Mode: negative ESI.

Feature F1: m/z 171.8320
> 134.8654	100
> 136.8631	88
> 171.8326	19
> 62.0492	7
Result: Likely inorganic or metal-containing ion. Estimated probability 0.80. Eluted at 101 s. CE 77.

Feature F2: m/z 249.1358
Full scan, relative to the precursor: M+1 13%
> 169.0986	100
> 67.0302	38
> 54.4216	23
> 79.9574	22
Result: [M-H]- of C12H18N4O2; a weak lead is Cyclo(histidyl-leucyl), CC(C)CC1NC(=O)C(Cc2cnc[nH]2)NC1=O or something close to it. Estimated probability 0.51. Eluted at 102 s. CE 77.
Fragment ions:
- 67.0302 C3H3N2- (C9H14N2O2 lost)
- 169.0986 C8H13N2O2- (C4H4N2 lost)
Chance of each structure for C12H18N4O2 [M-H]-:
- 0.28 Cyclo(histidyl-leucyl), CC(C)CC1NC(=O)C(Cc2cnc[nH]2)NC1=O
- 0.08 3-tert-butyl-6-(1H-imidazol-5-ylmethyl)piperazine-2,5-dione, CC(C)(C)C1NC(=O)C(Cc2cnc[nH]2)NC1=O
- 0.04 3-butyl-6-(1H-imidazol-5-ylmethyl)piperazine-2,5-dione, CCCCC1NC(=O)C(Cc2cnc[nH]2)NC1=O
- 0.60 something else

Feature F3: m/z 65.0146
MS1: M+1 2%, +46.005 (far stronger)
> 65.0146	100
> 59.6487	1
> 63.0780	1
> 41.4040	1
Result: Ion formula C3HN2-; adduct and structure open. A better scan would help confirm this. Eluted at 102 s. CE 77.

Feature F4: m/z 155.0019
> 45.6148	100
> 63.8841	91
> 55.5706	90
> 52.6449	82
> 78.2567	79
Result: Best ion formula, uncertain: C3H7O5S-. A better scan would help confirm this. Much of the strong signal is not assigned to this ion. Eluted at 103 s. CE 77.

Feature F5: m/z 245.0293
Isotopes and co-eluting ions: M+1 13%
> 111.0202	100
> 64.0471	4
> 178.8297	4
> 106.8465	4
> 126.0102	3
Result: C8H4F3N4O2-; most likely C6H4N4 as [M+CF3COO]-. No structure assigned. This ion alone may not settle the call. Estimated probability 0.73. Eluted at 103 s. CE 77.
Fragment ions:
- 111.0202 C4H3N2O2- (C4HF3N2 lost)

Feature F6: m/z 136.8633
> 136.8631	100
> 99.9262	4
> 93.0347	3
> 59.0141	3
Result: Likely inorganic or metal-containing ion. A better scan would help confirm this. Estimated probability 0.78. Eluted at 103 s. CE 77.

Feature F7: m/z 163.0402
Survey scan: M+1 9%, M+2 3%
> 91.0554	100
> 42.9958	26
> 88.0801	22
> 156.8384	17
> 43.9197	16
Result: C9H7O3-; most likely C9H8O3 as [M-H]-. No structure assigned. Estimated probability 0.83. Eluted at 104 s. CE 77.
Fragment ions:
- 91.0554 C7H7- (C2O3 lost)
Chance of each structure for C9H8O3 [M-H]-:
- 0.16 Phenylpyruvic acid, O=C(O)C(=O)Cc1ccccc1
- 0.07 4-oxatricyclo[5.2.1.02,6]dec-1-ene-3,5-dione, O=C1OC(=O)C2C1=C1CCC2C1
- 0.77 something else

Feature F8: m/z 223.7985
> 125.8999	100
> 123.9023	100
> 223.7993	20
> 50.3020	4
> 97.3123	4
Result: Likely inorganic or metal-containing ion. A better scan would help confirm this. Estimated probability 0.78. Eluted at 104 s. CE 77.

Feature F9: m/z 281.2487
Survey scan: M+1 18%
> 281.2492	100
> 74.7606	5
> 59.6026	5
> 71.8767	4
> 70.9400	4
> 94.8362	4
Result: Ion formula C18H33O2-; adduct and structure open. A better scan would help confirm this. Eluted at 104 s. CE 77.

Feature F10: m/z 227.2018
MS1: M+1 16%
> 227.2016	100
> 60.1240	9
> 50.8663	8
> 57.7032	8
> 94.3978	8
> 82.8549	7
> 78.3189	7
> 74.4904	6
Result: Best ion formula, uncertain: C14H27O2-. A better scan would help confirm this. Eluted at 105 s. CE 77.

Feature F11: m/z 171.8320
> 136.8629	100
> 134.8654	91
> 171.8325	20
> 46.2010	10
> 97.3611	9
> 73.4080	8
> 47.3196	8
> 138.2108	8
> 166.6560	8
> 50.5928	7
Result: Likely inorganic or metal-containing ion. A better scan would help confirm this. Estimated probability 0.78. Eluted at 105 s. CE 77.

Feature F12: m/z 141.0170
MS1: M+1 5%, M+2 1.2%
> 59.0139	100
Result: Ion formula C4H6NaO4-; adduct and structure open. This ion alone may not settle the call. Estimated probability 0.90. Eluted at 106 s. CE 77.
Fragment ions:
- 59.0139 C2H3O2- (C2H3NaO2 lost)

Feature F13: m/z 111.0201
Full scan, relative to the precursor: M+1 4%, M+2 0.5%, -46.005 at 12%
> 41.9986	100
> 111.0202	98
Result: Ion formula C4H3N2O2-; adduct and structure open. A better scan would help confirm this. Estimated probability 0.98. Eluted at 106 s. CE 77.
Fragment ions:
- 41.9986 CNO- (C3H3NO lost)
- 111.0202 C4H3N2O2- precursor

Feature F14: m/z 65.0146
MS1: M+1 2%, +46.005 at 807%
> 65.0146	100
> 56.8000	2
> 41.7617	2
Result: Ion formula C3HN2-; adduct and structure open. A better scan would help confirm this. Eluted at 106 s. CE 77.

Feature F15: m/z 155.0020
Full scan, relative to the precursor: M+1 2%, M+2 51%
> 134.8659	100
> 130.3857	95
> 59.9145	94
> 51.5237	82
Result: Best ion formula, uncertain: C3H7O5S-. A better scan would help confirm this. Much of the strong signal is not assigned to this ion. Eluted at 106 s. CE 77.

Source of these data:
Organism or sample type: Escherichia coli
Instrument: Thermo Orbitrap Exploris 240
Sample metadata: time: 0 h; material: bacterial cell pellet; strain: clinical isolate; dose: 4x MIC
Data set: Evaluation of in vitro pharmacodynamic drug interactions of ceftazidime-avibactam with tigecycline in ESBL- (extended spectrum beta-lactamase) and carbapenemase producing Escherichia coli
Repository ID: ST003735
